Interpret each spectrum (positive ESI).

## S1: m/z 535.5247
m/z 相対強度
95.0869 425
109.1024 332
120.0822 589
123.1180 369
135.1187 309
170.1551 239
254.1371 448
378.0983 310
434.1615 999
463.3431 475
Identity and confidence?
Tentative composition C34H67N2O2+. Another ion of the same compound would help confirm this. Observed at 28.2 min.

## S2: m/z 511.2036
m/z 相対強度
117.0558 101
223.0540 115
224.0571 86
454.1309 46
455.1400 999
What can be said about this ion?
Mass differences fit C4H8 to 455.1400. Low-mass fragments fit 117.0558 C5H9O3+. Observed at 28.3 min.

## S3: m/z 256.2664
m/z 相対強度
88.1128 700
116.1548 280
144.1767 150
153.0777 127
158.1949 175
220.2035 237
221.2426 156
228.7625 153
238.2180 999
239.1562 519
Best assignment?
Low-mass fragments fit 144.1767 C9H22N+, 88.1128 C5H14N+. Observed at 28.4 min.

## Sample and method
Source: Mus musculus
Mass spectrometer: LTQ Orbitrap Velos
Preparation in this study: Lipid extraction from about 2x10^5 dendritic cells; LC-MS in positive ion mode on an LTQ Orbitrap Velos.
Treatment: untreated
Material: dendritic cells
Method: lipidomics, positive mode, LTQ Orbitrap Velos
Time: 0 h
Data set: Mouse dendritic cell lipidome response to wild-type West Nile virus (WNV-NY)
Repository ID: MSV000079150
